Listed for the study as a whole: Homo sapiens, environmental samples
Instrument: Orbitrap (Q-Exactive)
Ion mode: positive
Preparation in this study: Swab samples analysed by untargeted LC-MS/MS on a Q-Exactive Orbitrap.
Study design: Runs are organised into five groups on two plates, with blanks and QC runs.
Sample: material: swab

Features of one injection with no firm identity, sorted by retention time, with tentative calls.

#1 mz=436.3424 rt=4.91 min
[149.0232   100 = C8H5O3+ / 150.0284   7 / 167.0345   13 = C8H7O4+ / 168.0087   5 / 398.6811   5 / 420.4604   5]
Annotation: Ion C26H46NO4+, likely [M+NH4]+ of C26H42O4; structure open. Class: Benzene and substituted derivatives.
Candidates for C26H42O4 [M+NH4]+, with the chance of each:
  Dinonyl phthalate, CCCCCCCCCOC(=O)c1ccccc1C(=O)OCCCCCCCCC: 10%
  dinonan-2-yl benzene-1,3-dicarboxylate, CCCCCCCC(C)OC(=O)c1cccc(C(=O)OC(C)CCCCCCC)c1: 3%
  Di(2,6-dimethyl-4-heptyl) phthalate, CC(C)CC(CC(C)C)OC(=O)c1ccccc1C(=O)OC(CC(C)C)CC(C)C: 3%
  not listed: 84%

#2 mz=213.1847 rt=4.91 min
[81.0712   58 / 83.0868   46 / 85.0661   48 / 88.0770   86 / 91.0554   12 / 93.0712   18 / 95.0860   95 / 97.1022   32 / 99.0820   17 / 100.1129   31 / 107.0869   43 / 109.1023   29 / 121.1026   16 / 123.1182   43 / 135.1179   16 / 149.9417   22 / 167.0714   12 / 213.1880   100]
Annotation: Small ions: 95.0860 C7H11+. No confident formula. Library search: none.

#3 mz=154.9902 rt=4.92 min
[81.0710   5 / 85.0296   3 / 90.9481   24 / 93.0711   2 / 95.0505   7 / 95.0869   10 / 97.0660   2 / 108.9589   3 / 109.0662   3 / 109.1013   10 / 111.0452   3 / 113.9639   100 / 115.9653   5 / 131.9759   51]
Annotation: Probably not a sample metabolite as such: iron adduct ion, FeC4H7N2O+.

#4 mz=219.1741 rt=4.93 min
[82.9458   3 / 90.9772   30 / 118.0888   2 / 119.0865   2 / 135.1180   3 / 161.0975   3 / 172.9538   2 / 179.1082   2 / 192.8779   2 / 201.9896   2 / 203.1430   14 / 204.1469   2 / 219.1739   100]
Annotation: Ion formula probably C15H23O+.

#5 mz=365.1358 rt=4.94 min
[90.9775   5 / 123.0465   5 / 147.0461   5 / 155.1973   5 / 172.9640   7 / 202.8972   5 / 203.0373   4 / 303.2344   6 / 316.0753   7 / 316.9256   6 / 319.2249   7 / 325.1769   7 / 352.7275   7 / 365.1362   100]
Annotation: Ion formula probably C20H22NaO5+. Another ion of the same compound would help confirm this.

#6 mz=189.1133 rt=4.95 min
[98.9574   3 / 99.0974   3 / 105.9644   19 / 107.0607   65 = C6H7N2+ (loss of C4H6N2) / 116.9670   5 / 133.1024   5 / 139.9838   22 / 143.0862   3 / 144.9848   3 / 148.0868   77 = C8H10N3+ (loss of C2H3N) / 149.0233   39 / 149.0910   5 / 167.0559   5 / 167.9793   44 / 189.1130   100 = precursor]
Annotation: Ion formula probably C10H13N4+. The call may need more than this one scan.

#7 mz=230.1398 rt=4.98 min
[81.0709   4 = C6H9+ / 83.0865   4 = C6H11+ / 93.0715   2 / 95.0867   3 = C7H11+ / 107.0615   3 = C6H7N2+ / 109.1023   4 = C8H13+ / 111.0450   2 / 124.0881   5 = C6H10N3+ / 129.0554   5 / 147.0661   3 = C7H7N4+ (loss of C5H9N) / 148.0868   18 = C8H10N3+ (loss of C4H6N2) / 149.0724   4 / 169.1601   2 / 174.1294   4 / 189.1165   13 / 212.8966   2 / 213.1140   4 = C12H13N4+ (loss of NH3) / 230.1396   100 = precursor]
Annotation: Ion formula probably C12H16N5+. The call may need more than this one scan.

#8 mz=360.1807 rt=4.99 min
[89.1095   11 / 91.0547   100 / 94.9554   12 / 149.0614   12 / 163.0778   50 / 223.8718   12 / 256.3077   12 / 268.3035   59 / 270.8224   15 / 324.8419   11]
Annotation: Ion formula probably C20H26NO5+. This scan alone may not settle the call.

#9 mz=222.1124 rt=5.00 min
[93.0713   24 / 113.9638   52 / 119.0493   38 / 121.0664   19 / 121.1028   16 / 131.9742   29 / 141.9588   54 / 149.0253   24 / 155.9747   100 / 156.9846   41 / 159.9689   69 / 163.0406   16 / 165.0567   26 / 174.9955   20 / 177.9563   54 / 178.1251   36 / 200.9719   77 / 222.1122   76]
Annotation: Ion formula probably C12H16NO3+. This scan alone may not settle the call. Some main peaks are unassigned, so the spectrum may be mixed.

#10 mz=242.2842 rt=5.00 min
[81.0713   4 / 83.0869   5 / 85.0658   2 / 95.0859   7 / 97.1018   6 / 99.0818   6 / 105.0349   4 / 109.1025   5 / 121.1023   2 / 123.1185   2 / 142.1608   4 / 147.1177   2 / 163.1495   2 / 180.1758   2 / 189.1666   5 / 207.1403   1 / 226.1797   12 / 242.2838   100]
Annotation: Ion formula probably C16H36N+.

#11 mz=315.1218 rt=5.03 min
[105.0337   19 = C7H5O+ / 149.0596   100 = C9H9O2+ / 150.0629   13 / 275.1664   5 / 315.1252   4 = precursor]
Annotation: Likely Diethylene glycol dibenzoate, O=C(OCCOCCOC(=O)c1ccccc1)c1ccccc1 or a close isomer (C18H18O5, [M+H]+).
Candidates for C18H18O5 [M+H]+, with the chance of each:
  Diethylene glycol dibenzoate, O=C(OCCOCCOC(=O)c1ccccc1)c1ccccc1: 42%
  not listed: 58%

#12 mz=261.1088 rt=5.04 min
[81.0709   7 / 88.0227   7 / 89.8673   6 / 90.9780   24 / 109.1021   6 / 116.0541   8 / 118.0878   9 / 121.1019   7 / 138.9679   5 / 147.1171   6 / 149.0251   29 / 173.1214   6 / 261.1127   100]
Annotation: Small ions: 147.1171 C11H15+, 121.1019 C9H13+, 109.1021 C8H13+. No confident formula. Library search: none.

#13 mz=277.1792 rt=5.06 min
[80.9490   7 / 81.0708   6 = C6H9+ / 83.0865   4 = C6H11+ / 89.0610   5 / 93.0707   3 / 95.0502   4 / 95.0864   5 = C7H11+ / 109.0662   3 / 109.1022   5 = C8H13+ / 123.1177   3 / 133.1021   5 = C10H13+ / 149.0233   100 = C8H5O3+ / 165.0933   4 / 219.0596   4 / 233.1568   4 / 259.1731   5 / 261.1876   7 / 277.1790   31 = precursor]
Annotation: Ion C17H25O3+, likely [M+H]+ of C17H24O3; structure open. This scan alone may not settle the call.
Candidates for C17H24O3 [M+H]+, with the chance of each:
  3,5-Di-tert-butyl-4-hydroxycinnamic acid, (E)-, CC(C)(C)c1cc(C=CC(=O)O)cc(C(C)(C)C)c1O: 43%
  butyl 3-(4-butoxyphenyl)prop-2-enoate, CCCCOC(=O)C=Cc1ccc(OCCCC)cc1: 3%
  not listed: 54%

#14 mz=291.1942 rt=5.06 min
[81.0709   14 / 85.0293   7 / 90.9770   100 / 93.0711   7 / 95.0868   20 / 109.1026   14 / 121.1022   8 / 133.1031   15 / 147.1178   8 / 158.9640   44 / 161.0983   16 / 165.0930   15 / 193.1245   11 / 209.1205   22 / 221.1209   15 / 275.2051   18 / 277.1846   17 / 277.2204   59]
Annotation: Composition C18H27O3+; not identified further. This scan alone may not settle the call. Some main peaks are unassigned, so the spectrum may be mixed.

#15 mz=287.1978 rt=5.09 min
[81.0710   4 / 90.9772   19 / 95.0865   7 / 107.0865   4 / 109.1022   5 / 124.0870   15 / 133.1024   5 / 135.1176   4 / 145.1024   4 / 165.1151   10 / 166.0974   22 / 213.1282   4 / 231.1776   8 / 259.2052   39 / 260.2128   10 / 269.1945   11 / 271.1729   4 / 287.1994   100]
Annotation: Small ions: 135.1176 C10H15+, 124.0870 C6H10N3+, 107.0865 C8H11+. No confident formula. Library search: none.

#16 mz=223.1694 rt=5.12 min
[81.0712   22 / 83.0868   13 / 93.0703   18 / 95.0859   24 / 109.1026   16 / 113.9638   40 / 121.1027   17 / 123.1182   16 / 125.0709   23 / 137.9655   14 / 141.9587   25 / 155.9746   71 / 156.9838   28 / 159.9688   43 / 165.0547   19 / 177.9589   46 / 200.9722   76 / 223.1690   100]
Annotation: Ion formula probably C14H23O2+. Some main peaks are unassigned, so the spectrum may be mixed.

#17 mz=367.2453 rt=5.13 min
[95.0867   5 = C7H11+ / 119.0858   2 / 123.1193   2 / 205.8649   3 / 287.2056   2 / 321.2395   65 = C18H34NaO3+ (loss of CH2O2) / 322.2431   19 / 327.1935   22 / 330.2546   2 / 367.2447   100 = precursor]
Annotation: Likely bempedoic acid, CC(C)(CCCCCC(O)CCCCCC(C)(C)C(=O)O)C(=O)O or a close isomer (C19H36O5, [M+Na]+).
Candidates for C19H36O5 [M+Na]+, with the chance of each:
  bempedoic acid, CC(C)(CCCCCC(O)CCCCCC(C)(C)C(=O)O)C(=O)O: 84%
  not listed: 16%

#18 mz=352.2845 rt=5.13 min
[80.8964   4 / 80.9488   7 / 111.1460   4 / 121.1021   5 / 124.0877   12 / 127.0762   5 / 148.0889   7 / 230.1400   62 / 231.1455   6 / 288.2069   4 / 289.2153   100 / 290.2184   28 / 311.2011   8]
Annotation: Small ions: 127.0762 C7H11O2+, 121.1021 C9H13+. No confident formula. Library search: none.

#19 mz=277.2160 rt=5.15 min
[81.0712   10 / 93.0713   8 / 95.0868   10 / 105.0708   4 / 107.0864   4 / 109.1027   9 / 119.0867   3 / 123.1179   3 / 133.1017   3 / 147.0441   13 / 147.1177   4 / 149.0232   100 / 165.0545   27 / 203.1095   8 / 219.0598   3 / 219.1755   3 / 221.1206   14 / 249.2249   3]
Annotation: Composition C18H29O2+; not identified further. This scan alone may not settle the call. Some main peaks are unassigned, so the spectrum may be mixed.

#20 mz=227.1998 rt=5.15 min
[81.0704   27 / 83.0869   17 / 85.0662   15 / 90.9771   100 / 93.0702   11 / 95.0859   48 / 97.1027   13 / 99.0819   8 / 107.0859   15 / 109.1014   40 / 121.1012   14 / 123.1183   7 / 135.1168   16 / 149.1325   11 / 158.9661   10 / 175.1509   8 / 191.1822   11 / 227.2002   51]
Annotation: Ion C14H27O2+, likely [M+H]+ of C14H26O2; structure open.

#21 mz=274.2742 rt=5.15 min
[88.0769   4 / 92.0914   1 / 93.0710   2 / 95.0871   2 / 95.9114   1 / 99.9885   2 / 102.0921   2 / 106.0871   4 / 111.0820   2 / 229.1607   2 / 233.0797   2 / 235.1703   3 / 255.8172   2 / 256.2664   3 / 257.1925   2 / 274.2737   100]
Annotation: Composition C16H36NO2+; not identified further.

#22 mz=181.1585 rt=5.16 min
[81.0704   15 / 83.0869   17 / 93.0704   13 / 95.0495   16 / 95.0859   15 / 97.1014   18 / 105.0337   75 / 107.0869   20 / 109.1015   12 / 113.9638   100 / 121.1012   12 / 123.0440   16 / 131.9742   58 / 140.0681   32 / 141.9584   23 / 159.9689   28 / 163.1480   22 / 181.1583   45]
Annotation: Composition C12H21O+; not identified further. Some main peaks are unassigned, so the spectrum may be mixed.

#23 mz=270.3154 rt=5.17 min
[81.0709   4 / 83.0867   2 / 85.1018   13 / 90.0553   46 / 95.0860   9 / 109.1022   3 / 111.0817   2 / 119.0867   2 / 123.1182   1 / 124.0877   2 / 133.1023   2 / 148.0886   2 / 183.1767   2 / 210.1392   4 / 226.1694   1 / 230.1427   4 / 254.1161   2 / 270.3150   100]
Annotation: Composition C18H40N+; not identified further. This scan alone may not settle the call.

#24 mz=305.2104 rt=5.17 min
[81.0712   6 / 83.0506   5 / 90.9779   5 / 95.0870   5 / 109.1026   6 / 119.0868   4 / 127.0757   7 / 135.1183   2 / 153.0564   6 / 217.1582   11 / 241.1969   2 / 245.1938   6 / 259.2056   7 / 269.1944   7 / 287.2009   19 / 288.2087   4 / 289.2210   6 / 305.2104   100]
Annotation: Composition C19H29O3+; not identified further.

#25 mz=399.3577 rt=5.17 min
[172.1329   19 = C9H18NO2+ / 284.2578   18 = C17H34NO2+ / 285.2661   2 / 296.2473   3 / 296.2943   100 = C19H38NO+ / 297.2975   26 / 298.3052   2]
Annotation: Likely pendecamaine, CCCCCCCCCCCCCCCC(=O)NCCC[N+](C)(C)CC(=O)[O-] or a close isomer (C23H46N2O3, [M+H]+). Class: Carboxylic acids and derivatives.
Candidates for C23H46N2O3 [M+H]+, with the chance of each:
  pendecamaine, CCCCCCCCCCCCCCCC(=O)NCCC[N+](C)(C)CC(=O)[O-]: 80%
  not listed: 20%
